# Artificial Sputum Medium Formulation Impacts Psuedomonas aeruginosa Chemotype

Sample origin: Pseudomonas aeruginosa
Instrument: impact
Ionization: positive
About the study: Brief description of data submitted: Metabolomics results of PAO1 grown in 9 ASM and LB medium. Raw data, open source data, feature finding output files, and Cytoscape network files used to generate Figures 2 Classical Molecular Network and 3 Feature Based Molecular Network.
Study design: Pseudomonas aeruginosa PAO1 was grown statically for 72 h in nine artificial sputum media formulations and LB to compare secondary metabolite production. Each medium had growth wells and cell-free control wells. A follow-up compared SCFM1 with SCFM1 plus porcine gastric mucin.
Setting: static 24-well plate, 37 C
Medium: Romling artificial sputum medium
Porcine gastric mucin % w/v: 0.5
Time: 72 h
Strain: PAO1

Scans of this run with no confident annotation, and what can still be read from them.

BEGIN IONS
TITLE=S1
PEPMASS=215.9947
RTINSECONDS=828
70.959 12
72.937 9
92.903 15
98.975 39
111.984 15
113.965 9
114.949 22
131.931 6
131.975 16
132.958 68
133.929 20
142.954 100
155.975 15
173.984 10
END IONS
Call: Likely inorganic or metal-containing ion.

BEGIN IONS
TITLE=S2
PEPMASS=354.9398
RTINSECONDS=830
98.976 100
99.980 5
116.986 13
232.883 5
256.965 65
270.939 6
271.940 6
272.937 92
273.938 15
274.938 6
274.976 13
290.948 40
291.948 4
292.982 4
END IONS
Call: Likely inorganic or metal-containing ion.

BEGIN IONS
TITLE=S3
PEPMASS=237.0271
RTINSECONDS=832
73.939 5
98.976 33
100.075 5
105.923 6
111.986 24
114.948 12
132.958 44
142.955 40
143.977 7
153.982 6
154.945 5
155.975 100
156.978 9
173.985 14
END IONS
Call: Likely inorganic or metal-containing ion.

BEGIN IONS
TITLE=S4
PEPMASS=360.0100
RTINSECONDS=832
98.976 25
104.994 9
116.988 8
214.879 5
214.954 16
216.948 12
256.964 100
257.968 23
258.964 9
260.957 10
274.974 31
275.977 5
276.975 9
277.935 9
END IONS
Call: Likely inorganic or metal-containing ion.

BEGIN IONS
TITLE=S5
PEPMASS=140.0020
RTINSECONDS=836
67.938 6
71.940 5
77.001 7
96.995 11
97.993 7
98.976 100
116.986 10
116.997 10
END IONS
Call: Likely inorganic or metal-containing ion. This scan alone may not settle the call.

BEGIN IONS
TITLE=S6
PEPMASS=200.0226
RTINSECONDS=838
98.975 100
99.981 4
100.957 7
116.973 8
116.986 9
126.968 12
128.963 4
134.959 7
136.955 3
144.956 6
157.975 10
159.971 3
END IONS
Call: Likely inorganic or metal-containing ion.

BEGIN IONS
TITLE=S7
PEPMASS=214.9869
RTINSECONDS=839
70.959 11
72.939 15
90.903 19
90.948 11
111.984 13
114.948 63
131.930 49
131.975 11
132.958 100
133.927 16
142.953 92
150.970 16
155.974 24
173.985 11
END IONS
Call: Likely inorganic or metal-containing ion.

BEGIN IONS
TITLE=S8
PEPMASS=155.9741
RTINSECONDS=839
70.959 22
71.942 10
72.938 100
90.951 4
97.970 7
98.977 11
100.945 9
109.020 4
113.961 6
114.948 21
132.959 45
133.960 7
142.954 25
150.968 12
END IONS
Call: Likely inorganic or metal-containing ion.

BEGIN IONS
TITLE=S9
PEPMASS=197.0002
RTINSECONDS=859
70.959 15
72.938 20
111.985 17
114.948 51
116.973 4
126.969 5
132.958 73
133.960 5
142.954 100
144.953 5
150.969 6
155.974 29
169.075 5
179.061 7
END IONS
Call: Likely inorganic or metal-containing ion.

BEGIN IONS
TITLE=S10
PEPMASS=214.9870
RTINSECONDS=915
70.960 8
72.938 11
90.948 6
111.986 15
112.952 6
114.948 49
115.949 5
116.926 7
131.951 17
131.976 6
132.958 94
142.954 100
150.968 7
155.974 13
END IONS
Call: Likely inorganic or metal-containing ion.

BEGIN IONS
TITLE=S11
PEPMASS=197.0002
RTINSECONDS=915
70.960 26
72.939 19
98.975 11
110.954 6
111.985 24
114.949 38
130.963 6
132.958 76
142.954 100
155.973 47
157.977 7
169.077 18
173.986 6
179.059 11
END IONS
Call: Likely inorganic or metal-containing ion.

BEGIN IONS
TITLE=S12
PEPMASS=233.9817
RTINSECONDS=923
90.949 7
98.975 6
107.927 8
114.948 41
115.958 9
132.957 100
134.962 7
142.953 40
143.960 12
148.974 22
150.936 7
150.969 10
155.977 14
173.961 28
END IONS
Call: Likely inorganic or metal-containing ion. This scan alone may not settle the call.

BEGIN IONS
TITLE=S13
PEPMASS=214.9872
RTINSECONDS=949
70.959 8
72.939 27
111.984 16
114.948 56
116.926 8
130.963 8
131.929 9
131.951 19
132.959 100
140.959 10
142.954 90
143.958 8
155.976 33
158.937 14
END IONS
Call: Likely inorganic or metal-containing ion.
